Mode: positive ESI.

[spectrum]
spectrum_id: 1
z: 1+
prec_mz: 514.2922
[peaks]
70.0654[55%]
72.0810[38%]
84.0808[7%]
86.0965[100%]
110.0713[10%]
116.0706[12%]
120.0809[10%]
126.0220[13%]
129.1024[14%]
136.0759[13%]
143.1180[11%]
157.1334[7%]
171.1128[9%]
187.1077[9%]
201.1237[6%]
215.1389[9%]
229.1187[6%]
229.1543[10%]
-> Small ions: 120.0809 C8H10N+, 116.0706 C5H10NO2+, 86.0965 C5H12N+, 84.0808 C5H10N+, 72.0810 C4H10N+, 70.0654 C4H8N+. Commonly read as 86.0965 (leucine or isoleucine immonium), 70.0654 (proline immonium), though other structures fit. Retention time: 2.5 min.

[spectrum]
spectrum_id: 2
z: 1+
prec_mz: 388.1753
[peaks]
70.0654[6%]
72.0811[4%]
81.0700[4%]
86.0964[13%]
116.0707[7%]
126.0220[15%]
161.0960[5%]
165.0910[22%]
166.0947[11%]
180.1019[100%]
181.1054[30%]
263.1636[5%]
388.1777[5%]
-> Small ions: 116.0707 C5H10NO2+, 86.0964 C5H12N+, 70.0654 C4H8N+. Retention time: 2.8 min.

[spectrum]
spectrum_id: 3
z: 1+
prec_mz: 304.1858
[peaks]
70.0654[60%] [C4H8N+]
72.0810[94%] [C4H10N+]
74.0603[42%] [C3H8NO+]
84.0808[39%] [C5H10N+]
86.0965[100%] [C5H12N+]
100.0756[36%] [C5H10NO+]
104.0529[33%]
110.0713[31%] [C5H8N3+]
113.0711[43%] [C5H9N2O+]
116.0707[59%] [C5H10NO2+]
120.0808[28%] [C8H10N+]
129.1023[57%] [C6H13N2O+]
132.1022[24%] [C6H14NO2+]
145.0972[82%] [C6H13N2O2+]
159.0935[23%]
159.1126[83%] [C7H15N2O2+]
173.0922[59%] [C7H13N2O3+]
187.1082[27%] [C8H15N2O3+]
-> Ion C13H26N3O5+, likely [M+H]+ of C13H25N3O5; structure open. Estimated probability 0.88. Retention time: 1.6 min.

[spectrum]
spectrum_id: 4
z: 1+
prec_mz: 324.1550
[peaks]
70.0654[42%] [C4H8N+]
74.0602[63%] [C3H8NO+]
84.0445[18%] [C4H6NO+]
84.0808[15%] [C5H10N+]
86.0964[38%] [C5H12N+]
110.0713[40%] [C5H8N3+]
120.0809[100%] [C8H10N+]
131.0816[46%] [C5H11N2O2+]
156.0767[29%] [C6H10N3O2+]
159.0763[56%] [C6H11N2O3+]
166.0862[93%] [C9H12NO2+]
177.1022[26%] [C10H13N2O+]
188.0741[16%]
213.1232[22%] [C10H17N2O3+]
223.1077[34%] [C11H15N2O3+]
233.0364[27%]
261.0310[24%]
308.0259[42%]
-> Likely Thr-Gly-Phe, CC(O)C(N)C(=O)NCC(=O)NC(Cc1ccccc1)C(=O)O or a close isomer (C15H21N3O5, [M+H]+). Likely class: Polypeptides. Estimated probability 0.72. Retention time: 1.6 min.
Candidates for C15H21N3O5 [M+H]+, with the chance of each: Thr-Gly-Phe, CC(O)C(N)C(=O)NCC(=O)NC(Cc1ccccc1)C(=O)O 0.72; none of these 0.28

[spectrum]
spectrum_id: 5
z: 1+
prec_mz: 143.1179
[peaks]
69.0702[15%] [C5H9+ (C2H6N2O lost)]
70.0654[12%] [C4H8N+ (C3H7NO lost)]
72.0810[11%] [C4H10N+ (C3H5NO lost)]
75.0555[12%] [C2H7N2O+ (C5H8 lost)]
84.0808[21%] [C5H10N+ (C2H5NO lost)]
84.9597[54%]
85.0285[7%]
86.0964[100%] [C5H12N+ (C2H3NO lost)]
98.0600[10%] [C5H8NO+ (C2H7N lost)]
98.0964[21%] [C6H12N+ (CH3NO lost)]
99.0440[16%]
102.9702[16%]
110.0713[23%]
120.0237[9%]
120.9810[9%]
121.9662[39%]
122.0193[43%]
143.1199[5%]
-> Tentative composition C7H15N2O+. Estimated probability 0.81. Retention time: 1.7 min.

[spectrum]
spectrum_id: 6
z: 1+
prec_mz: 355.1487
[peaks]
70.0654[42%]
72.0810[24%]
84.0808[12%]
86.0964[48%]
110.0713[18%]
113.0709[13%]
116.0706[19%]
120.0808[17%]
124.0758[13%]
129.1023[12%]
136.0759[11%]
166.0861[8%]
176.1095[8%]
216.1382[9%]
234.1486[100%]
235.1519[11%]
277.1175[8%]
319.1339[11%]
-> Small ions: 120.0808 C8H10N+, 116.0706 C5H10NO2+, 113.0709 C5H9N2O+, 86.0964 C5H12N+, 84.0808 C5H10N+, 72.0810 C4H10N+, 70.0654 C4H8N+. Commonly read as 120.0808 (phenylalanine immonium), 86.0964 (leucine or isoleucine immonium), 70.0654 (proline immonium), though other structures fit. Ranked ion formulas (unconfirmed): C16H23N2O7+ (score 0.18, explains 80%). Retention time: 2.5 min.

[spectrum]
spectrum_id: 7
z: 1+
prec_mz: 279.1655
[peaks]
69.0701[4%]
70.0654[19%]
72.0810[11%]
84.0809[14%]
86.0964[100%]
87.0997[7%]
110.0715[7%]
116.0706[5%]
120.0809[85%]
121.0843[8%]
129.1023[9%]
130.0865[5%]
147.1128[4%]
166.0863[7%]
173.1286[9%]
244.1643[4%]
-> Small ions: 120.0809 C8H10N+, 116.0706 C5H10NO2+, 86.0964 C5H12N+, 84.0809 C5H10N+, 72.0810 C4H10N+, 70.0654 C4H8N+. Commonly read as 120.0809 (phenylalanine immonium), 86.0964 (leucine or isoleucine immonium), 70.0654 (proline immonium), though other structures fit. Ranked ion formulas (unconfirmed): C10H23N4O5+ (score 0.09, explains 90%). Retention time: 2.6 min.

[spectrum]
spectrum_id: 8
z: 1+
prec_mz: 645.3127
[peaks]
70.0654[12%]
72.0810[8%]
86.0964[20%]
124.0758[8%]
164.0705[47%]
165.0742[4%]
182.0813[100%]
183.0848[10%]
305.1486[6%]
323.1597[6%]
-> Small ions: 86.0964 C5H12N+, 72.0810 C4H10N+, 70.0654 C4H8N+. Commonly read as 86.0964 (leucine or isoleucine immonium), though other structures fit. Retention time: 2.4 min.

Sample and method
Organism: Mus musculus
MS platform: Q-Exactive
Preparation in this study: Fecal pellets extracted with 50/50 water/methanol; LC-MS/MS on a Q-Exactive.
Dose: 6 weeks
Setting: In chamber
Latitude and longitude as deposited: 32.84 N, 117.26 W
Cage: 5
Material: feces
Medium: high-fat diet
Time: collection 3
Genotype: LDLR knockout
Treatment: intermittent hypoxia (IHH)
Extract: 50/50 water/methanol
Data set: Mouse Fecal Metabolites
